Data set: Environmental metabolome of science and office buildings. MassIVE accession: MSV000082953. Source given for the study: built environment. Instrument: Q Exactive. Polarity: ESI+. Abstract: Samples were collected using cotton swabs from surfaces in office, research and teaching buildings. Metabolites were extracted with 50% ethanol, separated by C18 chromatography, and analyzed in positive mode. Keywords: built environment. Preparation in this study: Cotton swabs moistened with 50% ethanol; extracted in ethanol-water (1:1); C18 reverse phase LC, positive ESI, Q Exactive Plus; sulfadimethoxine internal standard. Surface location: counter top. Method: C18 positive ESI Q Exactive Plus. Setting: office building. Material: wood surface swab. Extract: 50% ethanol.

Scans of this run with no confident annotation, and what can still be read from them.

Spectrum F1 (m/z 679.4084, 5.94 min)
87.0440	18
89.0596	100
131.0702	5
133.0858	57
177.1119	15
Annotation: Likely HO-PEG15-OH, OCCOCCOCCOCCOCCOCCOCCOCCOCCOCCOCCOCCOCCOCCOCCO (C30H62O16, [M+H]+).
Possible structures for C30H62O16 [M+H]+ (probability): 86% HO-PEG15-OH, OCCOCCOCCOCCOCCOCCOCCOCCOCCOCCOCCOCCOCCOCCOCCO; 14% not listed
Assigned peaks: 87.0440 C4H7O2+; 89.0596 C4H9O2+ from *CCOCCO; 131.0702 C6H11O3+; 133.0858 C6H13O3+ from *CCOCCOCCO; 177.1119 C8H17O4+ from *CCOCCOCCOCCO

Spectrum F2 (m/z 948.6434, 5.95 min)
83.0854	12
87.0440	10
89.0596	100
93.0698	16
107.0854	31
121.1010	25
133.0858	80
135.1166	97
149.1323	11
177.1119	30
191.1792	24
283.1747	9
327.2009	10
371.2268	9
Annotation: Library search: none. No formula scored well. Fragments with one fitting formula: 149.1323 C11H17+, 135.1166 C10H15+, 133.0858 C6H13O3+, 121.1010 C9H13+, 107.0854 C8H11+, 93.0698 C7H9+, 89.0596 C4H9O2+, 87.0440 C4H7O2+, 83.0854 C6H11+.

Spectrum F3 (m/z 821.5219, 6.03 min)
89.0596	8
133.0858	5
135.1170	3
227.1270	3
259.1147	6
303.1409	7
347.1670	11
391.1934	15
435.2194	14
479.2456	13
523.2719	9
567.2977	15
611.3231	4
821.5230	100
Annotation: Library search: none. No formula scored well. Fragments with one fitting formula: 135.1170 C10H15+, 133.0858 C6H13O3+, 89.0596 C4H9O2+.

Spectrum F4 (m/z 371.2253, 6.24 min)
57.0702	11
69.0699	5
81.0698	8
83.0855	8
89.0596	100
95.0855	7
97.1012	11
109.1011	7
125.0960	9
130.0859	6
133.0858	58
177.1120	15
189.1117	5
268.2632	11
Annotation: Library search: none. Ranked ion formulas (unconfirmed): C20H35O4S+ 0.12. Fragments with one fitting formula: 133.0858 C6H13O3+, 130.0859 C6H12NO2+, 125.0960 C8H13O+, 109.1011 C8H13+, 97.1012 C7H13+, 95.0855 C7H11+, 89.0596 C4H9O2+, 83.0855 C6H11+, 81.0698 C6H9+, 69.0699 C5H9+, 57.0702 C4H9+.

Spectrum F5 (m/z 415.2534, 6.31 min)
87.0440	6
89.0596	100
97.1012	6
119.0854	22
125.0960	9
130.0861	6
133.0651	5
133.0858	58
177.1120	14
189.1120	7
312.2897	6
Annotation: Likely Nonaethylene glycol, OCCOCCOCCOCCOCCOCCOCCOCCOCCO (C18H38O10, [M+H]+).
Possible structures for C18H38O10 [M+H]+ (probability): 85% Nonaethylene glycol, OCCOCCOCCOCCOCCOCCOCCOCCOCCO; 15% not listed
Assigned peaks: 87.0440 C4H7O2+; 89.0596 C4H9O2+ from *CCOCCO; 97.1012 C7H13+; 119.0854 C9H11+; 125.0960 C8H13O+; 133.0651 C9H9O+; 133.0858 C6H13O3+ from *CCOCCOCCO; 177.1120 C8H17O4+ from *CCOCCOCCOCCO; 189.1120 C9H17O4+

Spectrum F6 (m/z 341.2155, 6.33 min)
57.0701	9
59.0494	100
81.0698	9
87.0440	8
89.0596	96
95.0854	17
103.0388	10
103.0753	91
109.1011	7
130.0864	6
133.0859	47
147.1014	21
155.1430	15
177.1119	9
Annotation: [M+H]+ of C15H32O8; best candidate, uncertain: COCCOCCOCCOCCOCCOCCOCCO. Likely class: Organooxygen compounds.
Possible structures for C15H32O8 [M+H]+ (probability): 61% COCCOCCOCCOCCOCCOCCOCCO; 39% not listed
Assigned peaks: 57.0701 C4H9+; 59.0494 C3H7O+; 81.0698 C6H9+; 87.0440 C4H7O2+; 89.0596 C4H9O2+; 95.0854 C7H11+; 103.0388 C4H7O3+; 103.0753 C5H11O2+; 109.1011 C8H13+; 133.0859 C6H13O3+; 147.1014 C7H15O3+; 155.1430 C10H19O+; 177.1119 C8H17O4+

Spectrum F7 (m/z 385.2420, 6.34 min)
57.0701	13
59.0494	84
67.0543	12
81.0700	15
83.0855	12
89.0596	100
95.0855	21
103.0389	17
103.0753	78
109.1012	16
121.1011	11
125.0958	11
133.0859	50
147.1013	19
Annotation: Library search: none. Ranked ion formulas (unconfirmed): C17H37O9+ 0.16. Fragments with one fitting formula: 147.1013 C7H15O3+, 133.0859 C6H13O3+, 125.0958 C8H13O+, 121.1011 C9H13+, 109.1012 C8H13+, 103.0753 C5H11O2+, 103.0389 C4H7O3+, 95.0855 C7H11+, 89.0596 C4H9O2+, 83.0855 C6H11+, 81.0700 C6H9+, 67.0543 C5H7+, 59.0494 C3H7O+, 57.0701 C4H9+.

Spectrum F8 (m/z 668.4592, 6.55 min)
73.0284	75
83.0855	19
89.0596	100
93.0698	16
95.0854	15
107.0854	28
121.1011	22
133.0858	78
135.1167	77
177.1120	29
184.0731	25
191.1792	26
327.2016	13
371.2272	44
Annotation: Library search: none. Ranked ion formulas (unconfirmed): C33H66NO12+ 0.15. Fragments with one fitting formula: 135.1167 C10H15+, 133.0858 C6H13O3+, 121.1011 C9H13+, 107.0854 C8H11+, 95.0854 C7H11+, 93.0698 C7H9+, 89.0596 C4H9O2+, 83.0855 C6H11+, 73.0284 C3H5O2+.

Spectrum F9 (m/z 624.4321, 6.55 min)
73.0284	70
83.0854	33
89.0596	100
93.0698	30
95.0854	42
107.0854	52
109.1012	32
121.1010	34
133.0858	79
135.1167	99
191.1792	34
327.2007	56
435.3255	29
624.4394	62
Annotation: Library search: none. Ranked ion formulas (unconfirmed): C31H62NO11+ 0.42. Fragments with one fitting formula: 135.1167 C10H15+, 133.0858 C6H13O3+, 121.1010 C9H13+, 109.1012 C8H13+, 107.0854 C8H11+, 95.0854 C7H11+, 93.0698 C7H9+, 89.0596 C4H9O2+, 83.0854 C6H11+, 73.0284 C3H5O2+.

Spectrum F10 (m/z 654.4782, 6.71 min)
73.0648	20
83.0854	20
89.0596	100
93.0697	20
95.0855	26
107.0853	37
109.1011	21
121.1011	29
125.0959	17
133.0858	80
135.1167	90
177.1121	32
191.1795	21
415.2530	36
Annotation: Ion formula probably C33H68NO11+.
Assigned peaks: 73.0648 C4H9O+; 83.0854 C6H11+; 89.0596 C4H9O2+; 93.0697 C7H9+; 95.0855 C7H11+; 107.0853 C8H11+; 109.1011 C8H13+; 121.1011 C9H13+; 125.0959 C8H13O+; 133.0858 C6H13O3+; 135.1167 C10H15+; 177.1121 C8H17O4+; 191.1795 C14H23+; 415.2530 C18H39O10+

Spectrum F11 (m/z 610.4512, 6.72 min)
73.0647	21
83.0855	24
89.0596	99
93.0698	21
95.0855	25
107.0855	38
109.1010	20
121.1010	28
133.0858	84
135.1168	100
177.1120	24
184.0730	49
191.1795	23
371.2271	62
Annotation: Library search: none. Ranked ion formulas (unconfirmed): C31H64NO10+ 0.52. If right, neutral C31H60O10, [M+NH4]+. If C31H64NO10+: peaks explained: 371.2271 C16H35O9+, 191.1795 C14H23+, 177.1120 C8H17O4+, 135.1168 C10H15+, 133.0858 C6H13O3+, 121.1010 C9H13+, 109.1010 C8H13+, 107.0855 C8H11+, 95.0855 C7H11+, 93.0698 C7H9+, 89.0596 C4H9O2+, 83.0855 C6H11+, 73.0647 C4H9O+.

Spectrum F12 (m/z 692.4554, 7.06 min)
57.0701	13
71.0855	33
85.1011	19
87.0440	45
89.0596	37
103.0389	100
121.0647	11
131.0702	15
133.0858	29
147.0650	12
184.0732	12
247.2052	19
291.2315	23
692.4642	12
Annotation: [M+NH4]+ of C35H62O12; a weak lead is CCCCCCCCCc1ccc(OCCOCCOCCOCCOCCOCCOCCOCCOCCOCC(=O)O)cc1 or something close to it.
Possible structures for C35H62O12 [M+NH4]+ (probability): 42% CCCCCCCCCc1ccc(OCCOCCOCCOCCOCCOCCOCCOCCOCCOCC(=O)O)cc1; 6% CCC(C)CCC(CC)c1ccc(OCCOCCOCCOCCOCCOCCOCCOCCOCCOCC(=O)O)cc1; 52% not listed
Assigned peaks: 57.0701 C4H9+; 71.0855 C5H11+; 85.1011 C6H13+; 87.0440 C4H7O2+; 89.0596 C4H9O2+; 103.0389 C4H7O3+; 121.0647 C8H9O+; 131.0702 C6H11O3+; 133.0858 C6H13O3+; 147.0650 C6H11O4+; 184.0732 C9H12O4+•; 247.2052 C17H27O+; 291.2315 C19H31O2+; 692.4642 precursor

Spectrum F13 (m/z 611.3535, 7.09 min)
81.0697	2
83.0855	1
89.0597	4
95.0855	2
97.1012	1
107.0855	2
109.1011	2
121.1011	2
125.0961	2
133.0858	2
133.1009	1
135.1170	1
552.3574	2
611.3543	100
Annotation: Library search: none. Ranked ion formulas (unconfirmed): C31H51N2O10+ 0.71. If C31H51N2O10+: main product ions: 135.1170 C10H15+, 133.1009 C10H13+, 133.0858 C6H13O3+, 125.0961 C8H13O+, 121.1011 C9H13+, 109.1011 C8H13+, 107.0855 C8H11+, 97.1012 C7H13+, 95.0855 C7H11+, 89.0597 C4H9O2+, 83.0855 C6H11+, 81.0697 C6H9+.

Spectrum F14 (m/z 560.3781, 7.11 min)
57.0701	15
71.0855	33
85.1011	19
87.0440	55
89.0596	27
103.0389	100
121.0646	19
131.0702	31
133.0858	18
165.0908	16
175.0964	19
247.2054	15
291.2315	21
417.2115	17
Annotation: [M+NH4]+ of C29H50O9; a weak lead is CCCCCCCCCc1ccc(OCCOCCOCCOCCOCCOCCOCC(=O)O)cc1 or something close to it.
Possible structures for C29H50O9 [M+NH4]+ (probability): 36% CCCCCCCCCc1ccc(OCCOCCOCCOCCOCCOCCOCC(=O)O)cc1; 8% CCC(C)CCC(CC)c1ccc(OCCOCCOCCOCCOCCOCCOCC(=O)O)cc1; 56% not listed
Assigned peaks: 57.0701 C4H9+; 71.0855 C5H11+; 85.1011 C6H13+; 87.0440 C4H7O2+; 89.0596 C4H9O2+; 103.0389 C4H7O3+; 121.0646 C8H9O+; 131.0702 C6H11O3+; 133.0858 C6H13O3+; 165.0908 C10H13O2+; 175.0964 C8H15O4+; 247.2054 C17H27O+; 291.2315 C19H31O2+; 417.2115 C20H33O9+

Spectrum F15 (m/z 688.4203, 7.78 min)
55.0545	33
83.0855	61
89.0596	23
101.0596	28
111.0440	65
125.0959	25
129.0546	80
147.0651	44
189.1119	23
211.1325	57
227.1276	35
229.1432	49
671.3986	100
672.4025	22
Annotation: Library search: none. No formula scored well. Fragments with one fitting formula: 147.0651 C6H11O4+, 129.0546 C6H9O3+, 125.0959 C8H13O+, 111.0440 C6H7O2+, 101.0596 C5H9O2+, 89.0596 C4H9O2+, 83.0855 C6H11+, 55.0545 C4H7+.

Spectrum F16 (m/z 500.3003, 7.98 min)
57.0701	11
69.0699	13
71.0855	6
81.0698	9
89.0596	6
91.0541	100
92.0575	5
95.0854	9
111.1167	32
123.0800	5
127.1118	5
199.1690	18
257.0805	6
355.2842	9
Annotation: Ion C29H42NO6+, likely [M+NH4]+ of C29H38O6; structure open.
Assigned peaks: 57.0701 C4H9+; 69.0699 C5H9+; 71.0855 C5H11+; 81.0698 C6H9+; 91.0541 C7H7+; 95.0854 C7H11+; 111.1167 C8H15+; 123.0800 C8H11O+; 127.1118 C8H15O+; 199.1690 C12H23O2+; 257.0805 C15H13O4+

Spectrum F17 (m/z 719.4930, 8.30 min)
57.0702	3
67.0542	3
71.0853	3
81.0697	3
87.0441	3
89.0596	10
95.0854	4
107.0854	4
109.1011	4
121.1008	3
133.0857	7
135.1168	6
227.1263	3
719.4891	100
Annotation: Ion formula probably C36H72NaO12+. This ion alone may not settle the call.
Assigned peaks: 57.0702 C4H9+; 67.0542 C5H7+; 71.0853 C5H11+; 81.0697 C6H9+; 87.0441 C4H7O2+; 89.0596 C4H9O2+; 95.0854 C7H11+; 107.0854 C8H11+; 109.1011 C8H13+; 121.1008 C9H13+; 133.0857 C6H13O3+; 135.1168 C10H15+; 719.4891 precursor

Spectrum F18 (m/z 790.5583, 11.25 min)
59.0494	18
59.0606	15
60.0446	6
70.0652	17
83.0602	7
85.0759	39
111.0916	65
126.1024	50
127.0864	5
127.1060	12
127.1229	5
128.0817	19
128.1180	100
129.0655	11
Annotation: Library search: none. No formula scored well. Fragments with one fitting formula: 129.0655 C5H9N2O2+, 128.1180 C6H14N3+, 128.0817 C5H10N3O+, 127.1229 C7H15N2+, 126.1024 C6H12N3+, 111.0916 C6H11N2+, 85.0759 C4H9N2+, 83.0602 C4H7N2+, 70.0652 C4H8N+, 60.0446 C2H6NO+, 59.0606 C2H7N2+, 59.0494 C3H7O+.
